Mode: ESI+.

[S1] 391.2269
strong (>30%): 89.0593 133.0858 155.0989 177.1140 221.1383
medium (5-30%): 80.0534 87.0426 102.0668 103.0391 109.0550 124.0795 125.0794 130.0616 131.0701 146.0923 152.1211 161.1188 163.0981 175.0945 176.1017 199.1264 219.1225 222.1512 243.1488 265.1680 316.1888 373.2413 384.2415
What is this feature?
Reads as magnesium adduct ion (MgC14H36N2O7Na+). Retention time: 3.3 min.

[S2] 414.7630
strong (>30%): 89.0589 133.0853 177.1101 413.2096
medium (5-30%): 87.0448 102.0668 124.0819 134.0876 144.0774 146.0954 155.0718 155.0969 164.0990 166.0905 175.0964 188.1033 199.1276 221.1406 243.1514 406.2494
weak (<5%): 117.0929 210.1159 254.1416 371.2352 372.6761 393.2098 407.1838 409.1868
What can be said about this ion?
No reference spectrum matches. Formula: undetermined. Small ions: 146.0954 C10H12N+, 89.0589 C4H9O2+, 87.0448 C4H7O2+. Often a marker: 89.0589 (polyethylene glycol unit); isomers are possible. Retention time: 3.2 min.

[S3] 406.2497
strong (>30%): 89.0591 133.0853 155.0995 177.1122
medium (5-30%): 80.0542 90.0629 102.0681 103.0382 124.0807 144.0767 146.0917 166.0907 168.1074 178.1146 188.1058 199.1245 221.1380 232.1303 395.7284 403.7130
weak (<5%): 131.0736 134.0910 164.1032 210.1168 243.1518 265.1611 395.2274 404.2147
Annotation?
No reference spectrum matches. Formula: undetermined. Small ions: 146.0917 C5H12N3O2+, 103.0382 C4H7O3+, 89.0591 C4H9O2+. Often a marker: 89.0591 (polyethylene glycol unit); isomers are possible. Retention time: 3.2 min.

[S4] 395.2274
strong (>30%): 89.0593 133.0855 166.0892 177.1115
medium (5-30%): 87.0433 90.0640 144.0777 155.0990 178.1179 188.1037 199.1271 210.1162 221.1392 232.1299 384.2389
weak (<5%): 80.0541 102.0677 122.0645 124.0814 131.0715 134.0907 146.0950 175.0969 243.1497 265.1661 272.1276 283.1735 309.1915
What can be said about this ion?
Ion formula probably C18H35O9+. This ion alone may not settle the call. Retention time: 3.2 min.
Assigned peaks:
- 87.0433 C4H7O2+
- 89.0593 C4H9O2+
- 175.0969 C8H15O4+
- 221.1392 C10H21O5+

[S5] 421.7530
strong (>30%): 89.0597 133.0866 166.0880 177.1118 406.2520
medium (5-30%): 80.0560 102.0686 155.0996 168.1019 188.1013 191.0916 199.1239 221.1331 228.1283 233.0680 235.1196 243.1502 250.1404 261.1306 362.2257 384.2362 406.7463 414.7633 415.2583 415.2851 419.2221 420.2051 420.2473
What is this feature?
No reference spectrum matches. Formula: undetermined. Small ions: 89.0597 C4H9O2+. Often a marker: 89.0597 (polyethylene glycol unit); isomers are possible. Retention time: 3.3 min.

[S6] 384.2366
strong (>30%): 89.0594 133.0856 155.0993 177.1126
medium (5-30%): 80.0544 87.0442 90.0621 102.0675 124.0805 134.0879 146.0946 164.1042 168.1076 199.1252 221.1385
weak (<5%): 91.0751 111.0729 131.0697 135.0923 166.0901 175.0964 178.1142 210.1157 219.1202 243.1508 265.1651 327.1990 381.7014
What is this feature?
Ion formula probably C20H34NO6+. A better scan would help confirm this. Retention time: 3.2 min.
Assigned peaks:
- 87.0442 C4H7O2+
- 89.0594 C4H9O2+
- 221.1385 C10H21O5+

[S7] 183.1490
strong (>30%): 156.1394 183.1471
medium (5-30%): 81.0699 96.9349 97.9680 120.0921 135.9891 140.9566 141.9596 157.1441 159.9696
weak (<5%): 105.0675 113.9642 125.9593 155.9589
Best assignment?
The ion is C10H19N2O+. A better scan would help confirm this. Retention time: 3.3 min.

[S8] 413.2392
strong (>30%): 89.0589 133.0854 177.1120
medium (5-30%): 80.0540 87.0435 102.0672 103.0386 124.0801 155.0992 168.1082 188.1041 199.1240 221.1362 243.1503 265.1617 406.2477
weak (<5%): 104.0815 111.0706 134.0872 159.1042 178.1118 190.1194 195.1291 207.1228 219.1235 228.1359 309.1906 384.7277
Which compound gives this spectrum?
Reads as magnesium adduct ion (MgC15H39N3O6S+). Retention time: 3.3 min.

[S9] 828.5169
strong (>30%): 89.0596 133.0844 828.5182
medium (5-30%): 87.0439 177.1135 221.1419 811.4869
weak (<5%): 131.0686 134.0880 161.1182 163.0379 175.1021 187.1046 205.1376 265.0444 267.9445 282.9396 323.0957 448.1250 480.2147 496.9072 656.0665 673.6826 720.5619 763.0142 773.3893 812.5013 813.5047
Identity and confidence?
Ion formula probably C36H78NO19+. Class: Organooxygen compounds. Retention time: 3.3 min.
Assigned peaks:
- 87.0439 C4H7O2+
- 89.0596 C4H9O2+
- 163.0379 C9H7O3+
- 221.1419 C13H19NO2+•
- 282.9396 C2H3O16+
- 323.0957 C12H19O10+
- 811.4869 C36H75O19+
- 828.5182 C36H78NO19+ precursor

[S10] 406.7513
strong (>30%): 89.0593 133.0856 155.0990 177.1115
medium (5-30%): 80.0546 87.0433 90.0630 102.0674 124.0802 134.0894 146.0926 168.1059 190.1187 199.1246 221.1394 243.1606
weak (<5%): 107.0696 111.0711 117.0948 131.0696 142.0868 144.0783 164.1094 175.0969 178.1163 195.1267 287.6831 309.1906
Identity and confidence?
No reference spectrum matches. Formula: undetermined. Small ions: 89.0593 C4H9O2+, 87.0433 C4H7O2+. Often a marker: 89.0593 (polyethylene glycol unit); isomers are possible. Retention time: 3.3 min.

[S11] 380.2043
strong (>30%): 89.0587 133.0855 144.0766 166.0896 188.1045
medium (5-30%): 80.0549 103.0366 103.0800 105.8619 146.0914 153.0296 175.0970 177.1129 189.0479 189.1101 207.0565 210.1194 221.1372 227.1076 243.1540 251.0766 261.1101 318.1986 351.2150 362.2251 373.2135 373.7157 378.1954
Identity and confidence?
Ion formula probably C20H30NO6+. A better scan would help confirm this. Retention time: 3.2 min.
Assigned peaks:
- 89.0587 C4H9O2+
- 175.0970 C8H15O4+
- 221.1372 C10H21O5+
- 261.1101 C15H17O4+

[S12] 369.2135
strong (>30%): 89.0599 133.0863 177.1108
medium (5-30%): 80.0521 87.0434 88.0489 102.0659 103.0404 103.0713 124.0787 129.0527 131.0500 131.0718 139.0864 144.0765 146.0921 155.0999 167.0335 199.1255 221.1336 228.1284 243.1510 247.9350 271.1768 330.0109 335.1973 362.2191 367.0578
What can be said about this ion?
Reads as magnesium adduct ion (MgC15H36NO5Cl+). Retention time: 3.2 min.

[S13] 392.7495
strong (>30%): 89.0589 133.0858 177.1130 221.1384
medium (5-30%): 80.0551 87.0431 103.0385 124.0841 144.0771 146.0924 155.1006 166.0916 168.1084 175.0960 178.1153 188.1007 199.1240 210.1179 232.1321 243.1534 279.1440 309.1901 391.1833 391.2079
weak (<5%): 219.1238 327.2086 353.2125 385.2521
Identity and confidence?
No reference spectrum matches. Formula: undetermined. Small ions: 103.0385 C4H7O3+, 89.0589 C4H9O2+, 87.0431 C4H7O2+. Often a marker: 89.0589 (polyethylene glycol unit); isomers are possible. Retention time: 3.2 min.

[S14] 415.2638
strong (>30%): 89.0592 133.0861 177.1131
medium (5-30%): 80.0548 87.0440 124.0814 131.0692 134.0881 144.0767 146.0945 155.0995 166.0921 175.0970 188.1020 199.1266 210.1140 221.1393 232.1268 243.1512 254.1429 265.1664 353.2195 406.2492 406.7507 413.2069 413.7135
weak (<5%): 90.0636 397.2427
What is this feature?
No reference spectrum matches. Formula: undetermined. Small ions: 89.0592 C4H9O2+, 87.0440 C4H7O2+. Often a marker: 89.0592 (polyethylene glycol unit); isomers are possible. Retention time: 3.3 min.

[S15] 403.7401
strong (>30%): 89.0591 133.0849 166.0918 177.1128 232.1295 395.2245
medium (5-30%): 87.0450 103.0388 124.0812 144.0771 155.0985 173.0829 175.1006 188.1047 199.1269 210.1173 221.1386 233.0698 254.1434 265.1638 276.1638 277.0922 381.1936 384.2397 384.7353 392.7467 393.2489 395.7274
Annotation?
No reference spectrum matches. Formula: undetermined. Small ions: 103.0388 C4H7O3+, 89.0591 C4H9O2+. Often a marker: 89.0591 (polyethylene glycol unit); isomers are possible. Retention time: 3.2 min.

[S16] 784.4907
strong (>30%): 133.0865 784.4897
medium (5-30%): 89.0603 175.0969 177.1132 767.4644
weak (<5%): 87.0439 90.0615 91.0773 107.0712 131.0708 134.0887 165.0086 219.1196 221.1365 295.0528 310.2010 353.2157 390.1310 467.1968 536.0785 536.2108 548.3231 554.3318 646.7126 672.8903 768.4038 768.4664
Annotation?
[M+NH4]+ of C34H70O18, probably HO-PEG17-OH, OCCOCCOCCOCCOCCOCCOCCOCCOCCOCCOCCOCCOCCOCCOCCOCCOCCO. Class: Organooxygen compounds. Retention time: 3.2 min.
Assigned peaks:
- 87.0439 C4H7O2+
- 89.0603 C4H9O2+ (piece *CCOCCO)
- 131.0708 C6H11O3+
- 175.0969 C8H15O4+
- 221.1365 C10H21O5+ (piece *CCOCCOCCOCCOCCO)
- 310.2010 C17H28NO4+
- 353.2157 C16H33O8+ (piece *CCOCCOCCOCCOCCOCCOCCOCCO)
- 767.4644 C34H71O18+
- 784.4897 C34H74NO18+ precursor
Chance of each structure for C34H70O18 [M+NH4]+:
- HO-PEG17-OH, OCCOCCOCCOCCOCCOCCOCCOCCOCCOCCOCCOCCOCCOCCOCCOCCOCCO, p=79%
- something else, p=21%

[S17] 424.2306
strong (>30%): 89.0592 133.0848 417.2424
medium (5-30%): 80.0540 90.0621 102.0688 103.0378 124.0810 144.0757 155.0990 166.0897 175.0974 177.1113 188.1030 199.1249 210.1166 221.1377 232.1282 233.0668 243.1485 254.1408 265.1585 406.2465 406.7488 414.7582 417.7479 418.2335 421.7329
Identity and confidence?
Reads as magnesium adduct ion (MgC16H37N4O5Cl+). Retention time: 3.3 min.

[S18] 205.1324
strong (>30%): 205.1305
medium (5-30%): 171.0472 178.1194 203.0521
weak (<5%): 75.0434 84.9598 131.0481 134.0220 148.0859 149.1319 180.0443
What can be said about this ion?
Ion formula probably C10H18N2NaO+. A better scan would help confirm this. Retention time: 3.3 min.

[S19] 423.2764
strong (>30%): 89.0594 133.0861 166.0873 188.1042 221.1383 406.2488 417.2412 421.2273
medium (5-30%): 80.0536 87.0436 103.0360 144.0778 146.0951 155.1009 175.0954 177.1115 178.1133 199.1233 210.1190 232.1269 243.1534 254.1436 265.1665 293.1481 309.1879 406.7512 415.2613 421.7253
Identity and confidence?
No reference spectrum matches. Formula: undetermined. Losses from the precursor: NH3 to 406.2488. Small ions: 89.0594 C4H9O2+, 87.0436 C4H7O2+. Often a marker: 89.0594 (polyethylene glycol unit); isomers are possible. Retention time: 3.3 min.

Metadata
Sample origin: Homo sapiens
Mass spectrometer: maXis
Study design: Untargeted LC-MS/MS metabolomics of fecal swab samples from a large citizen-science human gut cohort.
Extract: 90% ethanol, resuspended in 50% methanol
Clinical group: healthy
Material: feces
Data set: AmericanGut3K dataset
Keywords: Fecal
Accession: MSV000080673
